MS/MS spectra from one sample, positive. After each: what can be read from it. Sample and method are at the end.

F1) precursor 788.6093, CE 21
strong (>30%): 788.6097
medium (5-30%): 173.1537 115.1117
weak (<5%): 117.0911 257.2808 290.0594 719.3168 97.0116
Likely formula C40H82O13 ([M+NH4]+, ion C40H86NO13+). Observed at 4.7 min.
Possible structures for C40H82O13 [M+NH4]+ (probability): CCCCOCC(C)OCC(C)OCC(C)OCC(C)OCC(C)OCC(C)OCC(C)OCC(C)OCC(C)OCC(C)OCC(C)OCC(C)O (0.49); CCCCOC(C)COC(C)COC(C)COC(C)COC(C)COC(C)COC(C)COC(C)COC(C)COC(C)COC(C)COC(C)CO (0.15); other (0.36)
Fragment ions: 788.6097 = C40H86NO13+ (precursor); 173.1537 = C10H21O2+; 117.0911 = C6H13O2+; 115.1117 = C7H15O+

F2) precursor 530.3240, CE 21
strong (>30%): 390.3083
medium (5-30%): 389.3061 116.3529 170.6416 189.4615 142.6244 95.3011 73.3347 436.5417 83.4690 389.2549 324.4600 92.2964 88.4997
Best ion formula, uncertain: C27H49NO7P+. A better scan would help confirm this. Observed at 4.7 min.

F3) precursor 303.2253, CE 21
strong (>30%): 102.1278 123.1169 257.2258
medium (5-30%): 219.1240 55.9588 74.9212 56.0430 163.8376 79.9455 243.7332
No confident match or formula. The spectrum may be mixed. Observed at 4.8 min.

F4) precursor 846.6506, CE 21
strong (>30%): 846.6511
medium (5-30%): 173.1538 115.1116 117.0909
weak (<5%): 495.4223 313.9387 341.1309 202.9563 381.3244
Likely formula C43H88O14 ([M+NH4]+, ion C43H92NO14+). Observed at 4.9 min.
Possible structures for C43H88O14 [M+NH4]+ (probability): CCCCOCC(C)OCC(C)OCC(C)OCC(C)OCC(C)OCC(C)OCC(C)OCC(C)OCC(C)OCC(C)OCC(C)OCC(C)OCC(C)O (in silico) (0.17); CCCCOC(C)COC(C)COC(C)COC(C)COC(C)COC(C)COC(C)COC(C)COC(C)COC(C)COC(C)COC(C)COC(C)CO (0.09); other (0.74)
Fragment ions: 846.6511 = C43H92NO14+ (precursor); 173.1538 = C10H21O2+; 117.0909 = C6H13O2+; 115.1116 = C7H15O+

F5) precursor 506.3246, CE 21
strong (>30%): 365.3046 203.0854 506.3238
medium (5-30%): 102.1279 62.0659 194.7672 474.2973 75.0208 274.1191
Tentatively the lipid LPE 20:2 (C25H48NO7P, [M+H]+). The spectrum may be mixed. Observed at 4.9 min.
Fragment ions: 506.3238 = C25H49NO7P+ (precursor); 474.2973 = C24H45NO6P+ (loss of CH4O); 365.3046 = C23H41O3+ (loss of C2H8NO4P); 274.1191 = C16H18O4+•; 203.0854 = C16H11+; 102.1279 = C6H16N+

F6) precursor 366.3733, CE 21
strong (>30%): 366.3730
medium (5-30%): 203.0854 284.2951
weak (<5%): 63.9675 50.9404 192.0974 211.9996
Best ion formula, uncertain: C24H48NO+. A better scan would help confirm this. Observed at 4.9 min.

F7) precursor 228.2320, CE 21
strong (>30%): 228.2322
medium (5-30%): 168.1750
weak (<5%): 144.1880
Likely formula C14H29NO ([M+H]+, ion C14H30NO+). A better scan would help confirm this. Observed at 5.0 min.
Fragment ions: 228.2322 = C14H30NO+ (precursor); 168.1750 = C11H22N+ (loss of C3H8O)

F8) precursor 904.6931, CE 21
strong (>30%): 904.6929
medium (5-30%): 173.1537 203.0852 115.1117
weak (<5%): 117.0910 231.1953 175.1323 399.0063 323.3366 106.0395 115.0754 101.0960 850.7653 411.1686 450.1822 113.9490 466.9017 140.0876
Unknown. Observed at 5.0 min.

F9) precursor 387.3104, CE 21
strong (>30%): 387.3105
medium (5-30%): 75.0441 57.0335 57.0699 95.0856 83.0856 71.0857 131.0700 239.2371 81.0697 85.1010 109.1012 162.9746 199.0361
Likely formula C22H42O5 ([M+H]+, ion C22H43O5+). Observed at 5.0 min.
Fragment ions: 387.3105 = C22H43O5+ (precursor); 239.2371 = C16H31O+ (loss of C6H12O4); 131.0700 = C6H11O3+; 109.1012 = C8H13+; 95.0856 = C7H11+; 85.1010 = C6H13+; 83.0856 = C6H11+; 81.0697 = C6H9+; 75.0441 = C3H7O2+; 71.0857 = C5H11+; 57.0699 = C4H9+; 57.0335 = C3H5O+

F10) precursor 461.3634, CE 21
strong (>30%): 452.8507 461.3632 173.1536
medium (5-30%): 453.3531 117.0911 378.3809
Best ion formula, uncertain: C29H49O4+. Another ion of the same compound would help confirm this. Some main peaks are unassigned, so the spectrum may be mixed. Observed at 5.0 min.

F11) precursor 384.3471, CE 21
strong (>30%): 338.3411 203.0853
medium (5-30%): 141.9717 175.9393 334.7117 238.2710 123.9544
Neutral losses: CH2O2 to 338.3411. Observed at 5.0 min.

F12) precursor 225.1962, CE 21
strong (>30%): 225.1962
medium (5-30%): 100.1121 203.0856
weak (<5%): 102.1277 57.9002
Best ion formula, uncertain: C13H25N2O+. Observed at 5.1 min.
Possible structures for C13H24N2O [M+H]+ (probability): Dicyclohexylurea, O=C(NC1CCCCC1)NC1CCCCC1 (0.21); other (0.79)
Fragment ions: 225.1962 = C13H25N2O+ (precursor); 102.1277 = C6H16N+ (loss of C7H9NO); 100.1121 = C6H14N+ (loss of C7H11NO)

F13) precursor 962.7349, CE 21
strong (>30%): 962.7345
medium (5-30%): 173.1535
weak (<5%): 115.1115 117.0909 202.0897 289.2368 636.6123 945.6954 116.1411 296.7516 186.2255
Unknown. Observed at 5.1 min.

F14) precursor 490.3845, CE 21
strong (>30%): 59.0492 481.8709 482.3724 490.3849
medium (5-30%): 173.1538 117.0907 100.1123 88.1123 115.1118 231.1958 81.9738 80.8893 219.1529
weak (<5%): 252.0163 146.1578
Unassigned. Observed at 5.1 min.

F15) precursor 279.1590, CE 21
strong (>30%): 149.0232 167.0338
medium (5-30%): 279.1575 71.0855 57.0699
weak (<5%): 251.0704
[M+H]+ of C16H22O4; best candidate, uncertain: MEHP, CCCCC(CC)COC(=O)c1ccccc1C(=O)O. Observed at 5.1 min.
Possible structures for C16H22O4 [M+H]+ (probability): MEHP, CCCCC(CC)COC(=O)c1ccccc1C(=O)O (0.67); Octyl hydrogen phthalate, CCCCCCCCOC(=O)c1ccccc1C(=O)O (0.04); other (0.29)
Fragment ions: 279.1575 = C16H23O4+ (precursor); 167.0338 = C8H7O4+ (loss of C8H16); 149.0232 = C8H5O3+ (loss of C8H18O); 71.0855 = C5H11+; 57.0699 = C4H9+

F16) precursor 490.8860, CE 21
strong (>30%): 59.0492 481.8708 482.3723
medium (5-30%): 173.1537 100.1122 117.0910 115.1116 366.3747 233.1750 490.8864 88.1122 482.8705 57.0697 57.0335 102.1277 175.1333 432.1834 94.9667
Unassigned. The spectrum may be mixed. Observed at 5.1 min.

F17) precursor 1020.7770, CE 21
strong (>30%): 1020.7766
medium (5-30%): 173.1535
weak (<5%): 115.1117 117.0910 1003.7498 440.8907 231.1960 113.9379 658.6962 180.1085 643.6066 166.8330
Unassigned. Observed at 5.2 min.

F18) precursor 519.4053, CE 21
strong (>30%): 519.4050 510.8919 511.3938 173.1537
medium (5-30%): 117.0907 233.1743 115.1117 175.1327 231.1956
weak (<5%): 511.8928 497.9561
Likely multiply charged ion. Another ion of the same compound would help confirm this. Observed at 5.2 min.

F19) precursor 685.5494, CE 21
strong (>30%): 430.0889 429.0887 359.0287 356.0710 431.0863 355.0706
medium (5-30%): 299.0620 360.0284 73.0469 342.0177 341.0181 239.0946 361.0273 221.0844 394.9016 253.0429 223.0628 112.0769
Likely siloxane background ion. The spectrum may be mixed. Observed at 5.2 min.

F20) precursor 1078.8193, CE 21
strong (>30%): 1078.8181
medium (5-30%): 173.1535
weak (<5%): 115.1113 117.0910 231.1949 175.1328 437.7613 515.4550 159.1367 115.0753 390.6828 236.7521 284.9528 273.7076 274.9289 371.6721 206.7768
No confident match or formula. Observed at 5.3 min.

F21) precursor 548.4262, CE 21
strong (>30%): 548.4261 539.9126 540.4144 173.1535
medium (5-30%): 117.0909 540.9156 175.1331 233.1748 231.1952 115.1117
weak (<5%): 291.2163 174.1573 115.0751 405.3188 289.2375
Likely multiply charged ion. Another ion of the same compound would help confirm this. Observed at 5.3 min.

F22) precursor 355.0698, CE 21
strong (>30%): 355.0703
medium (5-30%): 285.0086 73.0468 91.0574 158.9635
Likely siloxane background ion. The spectrum may be mixed. Observed at 5.3 min.

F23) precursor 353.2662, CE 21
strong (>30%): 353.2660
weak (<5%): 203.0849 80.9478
Composition C19H38NaO4+; not identified further. Another ion of the same compound would help confirm this. Observed at 5.3 min.

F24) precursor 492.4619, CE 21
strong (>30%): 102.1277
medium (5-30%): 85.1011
Not annotated. The spectrum may be mixed. Observed at 5.3 min.

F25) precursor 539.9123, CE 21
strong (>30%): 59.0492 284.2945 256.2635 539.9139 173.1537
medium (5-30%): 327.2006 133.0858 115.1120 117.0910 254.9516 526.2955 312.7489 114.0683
Not annotated. The spectrum may be mixed. Observed at 5.3 min.

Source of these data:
Species: Homo sapiens; human cytomegalovirus
Acquired on: Thermo Orbitrap Exploris 240
Method: positive mode, reversed phase C18
Strain: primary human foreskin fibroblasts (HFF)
Treatment: HCMV infection with vehicle (water)
Time: 72 hours post infection
Material: cultured primary fibroblast cells
Sample: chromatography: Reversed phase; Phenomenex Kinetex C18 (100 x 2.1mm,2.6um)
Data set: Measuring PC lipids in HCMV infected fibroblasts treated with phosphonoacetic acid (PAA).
